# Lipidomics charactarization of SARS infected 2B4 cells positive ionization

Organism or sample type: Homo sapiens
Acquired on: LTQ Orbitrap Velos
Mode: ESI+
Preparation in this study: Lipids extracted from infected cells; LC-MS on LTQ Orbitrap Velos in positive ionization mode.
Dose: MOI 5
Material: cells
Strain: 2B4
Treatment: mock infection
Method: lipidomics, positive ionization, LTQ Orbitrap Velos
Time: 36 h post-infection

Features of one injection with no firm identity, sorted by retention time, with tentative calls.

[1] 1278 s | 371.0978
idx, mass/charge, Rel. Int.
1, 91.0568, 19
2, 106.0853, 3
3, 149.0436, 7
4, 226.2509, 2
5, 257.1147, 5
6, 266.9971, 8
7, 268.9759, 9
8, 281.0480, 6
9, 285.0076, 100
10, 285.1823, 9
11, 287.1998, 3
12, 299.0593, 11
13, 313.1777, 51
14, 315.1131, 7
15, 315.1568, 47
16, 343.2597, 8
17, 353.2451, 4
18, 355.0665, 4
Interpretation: Reads as metal adduct ion.

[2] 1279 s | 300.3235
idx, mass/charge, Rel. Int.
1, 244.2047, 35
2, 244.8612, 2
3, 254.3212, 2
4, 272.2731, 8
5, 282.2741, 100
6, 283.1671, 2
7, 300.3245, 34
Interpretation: The ion is C19H42NO+. A better scan would help confirm this. Some main peaks are unassigned, so the spectrum may be mixed.

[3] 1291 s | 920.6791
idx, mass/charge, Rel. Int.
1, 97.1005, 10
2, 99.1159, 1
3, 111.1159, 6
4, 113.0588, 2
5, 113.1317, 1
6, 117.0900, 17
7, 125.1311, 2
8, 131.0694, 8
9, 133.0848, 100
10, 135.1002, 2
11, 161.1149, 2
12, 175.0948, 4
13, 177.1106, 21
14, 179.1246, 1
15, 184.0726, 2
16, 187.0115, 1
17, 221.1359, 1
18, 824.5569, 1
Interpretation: C46H98NO16+; most likely C46H94O16 as [M+NH4]+. No structure assigned.
Candidates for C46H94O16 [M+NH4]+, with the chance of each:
CCCCCCCCCCCCCCCCOCCOCCOCCOCCOCCOCCOCCOCCOCCOCCOCCOCCOCCOCCOCCO (0.45)
not listed (0.55)
Annotated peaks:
177.1106 = C8H17O4+
133.0848 = C6H13O3+
131.0694 = C6H11O3+
117.0900 = C6H13O2+
111.1159 = C8H15+
97.1005 = C7H13+

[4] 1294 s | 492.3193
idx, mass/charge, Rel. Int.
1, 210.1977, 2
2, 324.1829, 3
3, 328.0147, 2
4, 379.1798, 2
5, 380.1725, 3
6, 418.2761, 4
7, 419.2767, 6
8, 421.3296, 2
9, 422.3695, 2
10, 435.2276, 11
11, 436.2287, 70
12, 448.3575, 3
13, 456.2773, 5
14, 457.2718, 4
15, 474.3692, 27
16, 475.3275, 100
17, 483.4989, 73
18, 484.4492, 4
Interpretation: Ion formula probably C28H47NO4P+. Another ion of the same compound would help confirm this. Some main peaks are unassigned, so the spectrum may be mixed.

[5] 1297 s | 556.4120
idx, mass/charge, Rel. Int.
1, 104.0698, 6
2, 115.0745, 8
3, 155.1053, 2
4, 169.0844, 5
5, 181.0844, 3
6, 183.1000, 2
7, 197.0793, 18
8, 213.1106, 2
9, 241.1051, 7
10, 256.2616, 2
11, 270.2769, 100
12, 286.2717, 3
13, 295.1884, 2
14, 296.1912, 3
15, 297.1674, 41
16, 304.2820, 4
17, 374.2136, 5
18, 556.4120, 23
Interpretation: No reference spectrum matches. Formula: undetermined. Low-mass fragments fit 115.0745 C6H11O2+, 104.0698 C4H10NO2+.

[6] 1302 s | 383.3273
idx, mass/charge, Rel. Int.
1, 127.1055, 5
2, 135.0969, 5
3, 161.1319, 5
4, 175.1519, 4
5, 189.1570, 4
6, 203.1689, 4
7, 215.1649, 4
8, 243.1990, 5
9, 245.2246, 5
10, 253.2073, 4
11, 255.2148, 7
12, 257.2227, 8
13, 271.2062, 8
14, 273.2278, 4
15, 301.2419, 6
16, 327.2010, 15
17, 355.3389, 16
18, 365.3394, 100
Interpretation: The ion is C27H43O+. A better scan would help confirm this. Some main peaks are unassigned, so the spectrum may be mixed.

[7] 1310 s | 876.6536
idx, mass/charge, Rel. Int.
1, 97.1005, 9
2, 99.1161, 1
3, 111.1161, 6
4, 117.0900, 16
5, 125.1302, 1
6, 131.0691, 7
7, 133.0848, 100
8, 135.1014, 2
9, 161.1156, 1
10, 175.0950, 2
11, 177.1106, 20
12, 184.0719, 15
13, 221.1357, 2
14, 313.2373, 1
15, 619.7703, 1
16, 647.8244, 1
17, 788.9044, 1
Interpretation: C44H94NO15+; most likely C44H90O15 as [M+NH4]+. No structure assigned. Class: Organooxygen compounds.
Candidates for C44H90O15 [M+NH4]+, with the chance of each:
CCCCCCCCCCCCCCCCOCCOCCOCCOCCOCCOCCOCCOCCOCCOCCOCCOCCOCCOCCO (0.48)
not listed (0.52)
Annotated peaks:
184.0719 = C9H12O4+•
177.1106 = C8H17O4+
133.0848 = C6H13O3+
131.0691 = C6H11O3+
117.0900 = C6H13O2+
111.1161 = C8H15+
97.1005 = C7H13+

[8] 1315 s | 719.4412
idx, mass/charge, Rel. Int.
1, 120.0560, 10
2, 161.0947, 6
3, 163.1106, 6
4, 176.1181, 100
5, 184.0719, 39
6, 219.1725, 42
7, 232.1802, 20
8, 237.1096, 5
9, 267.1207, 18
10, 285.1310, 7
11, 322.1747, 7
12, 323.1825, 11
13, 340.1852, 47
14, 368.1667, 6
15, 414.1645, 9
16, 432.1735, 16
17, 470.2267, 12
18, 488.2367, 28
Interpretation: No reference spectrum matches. Formula candidates: C39H63N2O10+ (score 0.21, explains 100%). Low-mass fragments fit 163.1106 C11H15O+.

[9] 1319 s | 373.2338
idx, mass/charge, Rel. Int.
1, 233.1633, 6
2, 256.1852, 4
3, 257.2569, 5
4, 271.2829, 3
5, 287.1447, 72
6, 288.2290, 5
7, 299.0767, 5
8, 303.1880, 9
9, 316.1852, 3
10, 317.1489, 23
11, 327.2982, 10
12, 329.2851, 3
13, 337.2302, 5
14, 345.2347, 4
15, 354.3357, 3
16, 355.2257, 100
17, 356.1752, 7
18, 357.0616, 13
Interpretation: C23H33O4+; most likely C23H32O4 as [M+H]+. No structure assigned.

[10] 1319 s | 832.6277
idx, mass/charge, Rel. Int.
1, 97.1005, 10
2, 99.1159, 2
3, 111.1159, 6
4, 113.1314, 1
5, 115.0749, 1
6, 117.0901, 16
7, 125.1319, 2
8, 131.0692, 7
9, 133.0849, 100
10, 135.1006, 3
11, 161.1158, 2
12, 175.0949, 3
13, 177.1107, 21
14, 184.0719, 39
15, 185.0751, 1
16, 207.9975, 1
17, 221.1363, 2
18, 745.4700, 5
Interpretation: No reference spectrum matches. Formula: undetermined. Low-mass fragments fit 133.0849 C6H13O3+, 131.0692 C6H11O3+, 117.0901 C6H13O2+, 111.1159 C8H15+, 97.1005 C7H13+.

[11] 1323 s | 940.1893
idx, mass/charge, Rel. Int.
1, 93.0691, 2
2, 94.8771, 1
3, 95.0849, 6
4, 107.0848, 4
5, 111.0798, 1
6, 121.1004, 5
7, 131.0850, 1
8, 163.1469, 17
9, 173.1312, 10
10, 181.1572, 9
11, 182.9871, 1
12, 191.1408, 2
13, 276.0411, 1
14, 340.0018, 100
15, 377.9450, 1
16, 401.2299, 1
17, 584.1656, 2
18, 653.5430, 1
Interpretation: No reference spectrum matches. Formula: undetermined. Low-mass fragments fit 173.1312 C13H17+, 163.1469 C12H19+, 95.0849 C7H11+.

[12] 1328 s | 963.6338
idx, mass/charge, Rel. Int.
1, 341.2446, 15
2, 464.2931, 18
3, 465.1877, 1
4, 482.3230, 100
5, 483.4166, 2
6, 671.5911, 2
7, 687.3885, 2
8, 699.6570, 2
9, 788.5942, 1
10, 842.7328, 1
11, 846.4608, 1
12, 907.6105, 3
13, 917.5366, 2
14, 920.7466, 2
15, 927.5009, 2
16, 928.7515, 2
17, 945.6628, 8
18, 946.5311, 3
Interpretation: Ion formula probably C46H97N2O14P2+. A better scan would help confirm this.
Annotated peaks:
482.3230 = C30H44NO4+

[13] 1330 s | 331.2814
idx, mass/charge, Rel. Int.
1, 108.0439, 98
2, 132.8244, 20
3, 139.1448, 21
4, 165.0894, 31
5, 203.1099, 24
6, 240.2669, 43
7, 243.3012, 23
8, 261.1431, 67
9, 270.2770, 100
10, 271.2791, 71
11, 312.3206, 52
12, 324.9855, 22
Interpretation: Ion formula probably C19H39O4+. A better scan would help confirm this.

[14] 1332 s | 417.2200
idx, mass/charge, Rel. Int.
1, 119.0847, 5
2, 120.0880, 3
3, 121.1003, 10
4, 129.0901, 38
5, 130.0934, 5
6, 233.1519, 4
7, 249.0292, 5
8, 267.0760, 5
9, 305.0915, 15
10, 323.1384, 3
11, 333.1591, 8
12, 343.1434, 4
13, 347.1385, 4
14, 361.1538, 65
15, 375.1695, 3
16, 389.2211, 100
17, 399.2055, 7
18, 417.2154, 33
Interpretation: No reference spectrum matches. Formula: undetermined. Low-mass fragments fit 129.0901 C7H13O2+, 121.1003 C9H13+.

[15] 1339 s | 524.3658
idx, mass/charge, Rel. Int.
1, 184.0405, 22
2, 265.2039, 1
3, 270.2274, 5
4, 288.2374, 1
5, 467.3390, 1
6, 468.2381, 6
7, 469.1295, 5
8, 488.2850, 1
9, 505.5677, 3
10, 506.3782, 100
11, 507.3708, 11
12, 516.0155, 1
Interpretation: Ion formula probably C26H55NO7P+. Some main peaks are unassigned, so the spectrum may be mixed.

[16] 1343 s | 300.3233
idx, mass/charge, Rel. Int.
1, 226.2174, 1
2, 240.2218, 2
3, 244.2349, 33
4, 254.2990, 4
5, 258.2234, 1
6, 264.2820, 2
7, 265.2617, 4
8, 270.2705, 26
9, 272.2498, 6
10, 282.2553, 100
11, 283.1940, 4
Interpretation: Ion formula probably C19H42NO+. Some main peaks are unassigned, so the spectrum may be mixed.

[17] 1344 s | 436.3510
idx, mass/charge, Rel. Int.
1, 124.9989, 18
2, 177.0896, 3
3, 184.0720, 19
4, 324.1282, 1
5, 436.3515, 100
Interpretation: C23H51NO4P+; most likely C23H50NO4P as [M+H]+. No structure assigned.
Candidates, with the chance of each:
2-[hydroxy(octadecoxy)phosphoryl]oxyethyl-trimethylazanium, CCCCCCCCCCCCCCCCCCOP(=O)([O-])OCC[N+](C)(C)C as [M+H]+ (0.48)
CCCCCCCCCCCCCCCCC(C)OP(=O)(O)OCC[N+](C)(C)C as [M+H]+ (0.05)
not listed (0.47)
Annotated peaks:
436.3515 = C23H51NO4P+ precursor
184.0720 = C5H15NO4P+
124.9989 = C2H6O4P+

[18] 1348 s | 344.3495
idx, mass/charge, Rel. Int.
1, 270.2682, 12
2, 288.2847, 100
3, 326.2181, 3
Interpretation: Ion formula probably C21H46NO2+. Some main peaks are unassigned, so the spectrum may be mixed.

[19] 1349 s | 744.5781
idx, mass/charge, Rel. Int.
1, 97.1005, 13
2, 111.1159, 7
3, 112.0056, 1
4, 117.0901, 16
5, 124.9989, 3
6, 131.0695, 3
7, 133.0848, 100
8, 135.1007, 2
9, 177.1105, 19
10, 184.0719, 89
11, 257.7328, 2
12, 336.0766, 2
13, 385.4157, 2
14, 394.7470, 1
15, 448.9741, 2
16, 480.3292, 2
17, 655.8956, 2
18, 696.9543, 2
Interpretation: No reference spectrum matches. Formula: undetermined. Low-mass fragments fit 133.0848 C6H13O3+, 117.0901 C6H13O2+, 111.1159 C8H15+, 97.1005 C7H13+.

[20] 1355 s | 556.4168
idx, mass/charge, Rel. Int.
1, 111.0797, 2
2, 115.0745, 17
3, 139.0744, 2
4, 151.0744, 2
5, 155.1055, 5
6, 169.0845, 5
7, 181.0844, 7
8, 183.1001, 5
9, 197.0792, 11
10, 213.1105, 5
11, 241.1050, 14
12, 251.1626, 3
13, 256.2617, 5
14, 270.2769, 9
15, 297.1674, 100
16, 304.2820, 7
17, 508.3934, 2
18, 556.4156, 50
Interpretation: Ion formula probably C31H58NO7+.
Annotated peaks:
556.4156 = C31H58NO7+ precursor
304.2820 = C17H38NO3+
297.1674 = C16H25O5+
270.2769 = C17H36NO+
256.2617 = C16H34NO+
241.1050 = C12H17O5+
213.1105 = C11H17O4+
197.0792 = C10H13O4+
183.1001 = C10H15O3+
181.0844 = C10H13O3+
169.0845 = C9H13O3+
155.1055 = C9H15O2+
115.0745 = C6H11O2+

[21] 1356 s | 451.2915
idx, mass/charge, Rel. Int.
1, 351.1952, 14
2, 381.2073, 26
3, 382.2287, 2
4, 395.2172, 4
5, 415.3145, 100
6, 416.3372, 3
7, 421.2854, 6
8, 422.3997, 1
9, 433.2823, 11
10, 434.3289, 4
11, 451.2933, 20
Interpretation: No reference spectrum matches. Formula: undetermined. Precursor loses H2O to 433.2823, HCl to 415.3145.

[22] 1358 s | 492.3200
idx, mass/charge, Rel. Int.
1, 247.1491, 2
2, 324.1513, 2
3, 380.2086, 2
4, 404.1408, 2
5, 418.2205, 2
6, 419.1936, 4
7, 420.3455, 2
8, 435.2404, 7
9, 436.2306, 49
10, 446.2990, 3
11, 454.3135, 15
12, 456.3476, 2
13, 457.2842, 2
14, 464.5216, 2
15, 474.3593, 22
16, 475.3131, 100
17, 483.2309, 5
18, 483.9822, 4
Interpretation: Ion formula probably C28H47NO4P+. Another ion of the same compound would help confirm this. Some main peaks are unassigned, so the spectrum may be mixed.

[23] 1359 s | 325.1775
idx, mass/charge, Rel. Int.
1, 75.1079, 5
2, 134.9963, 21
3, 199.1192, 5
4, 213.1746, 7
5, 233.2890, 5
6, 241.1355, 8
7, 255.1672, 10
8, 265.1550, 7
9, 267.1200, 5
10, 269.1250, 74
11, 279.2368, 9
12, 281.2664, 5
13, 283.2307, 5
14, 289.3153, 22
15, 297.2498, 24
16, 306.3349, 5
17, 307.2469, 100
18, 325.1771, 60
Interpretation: Ion formula probably C21H25O3+. A better scan would help confirm this. Some main peaks are unassigned, so the spectrum may be mixed.

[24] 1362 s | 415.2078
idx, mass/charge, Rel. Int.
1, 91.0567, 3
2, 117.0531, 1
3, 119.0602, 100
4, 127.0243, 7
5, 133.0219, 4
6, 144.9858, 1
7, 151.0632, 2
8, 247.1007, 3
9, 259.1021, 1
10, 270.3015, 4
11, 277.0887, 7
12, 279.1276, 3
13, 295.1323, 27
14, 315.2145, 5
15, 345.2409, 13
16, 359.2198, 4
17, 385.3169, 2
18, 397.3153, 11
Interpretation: Ion formula probably C24H31O6+. A better scan would help confirm this. Some main peaks are unassigned, so the spectrum may be mixed.

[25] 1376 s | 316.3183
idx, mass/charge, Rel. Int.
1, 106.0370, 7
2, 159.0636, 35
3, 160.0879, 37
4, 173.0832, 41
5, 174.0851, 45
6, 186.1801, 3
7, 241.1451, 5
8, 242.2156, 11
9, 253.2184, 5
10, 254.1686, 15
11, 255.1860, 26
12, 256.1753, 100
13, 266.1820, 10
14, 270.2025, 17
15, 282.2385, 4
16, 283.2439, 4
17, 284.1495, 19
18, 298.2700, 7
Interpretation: Ion formula probably C19H42NO2+.
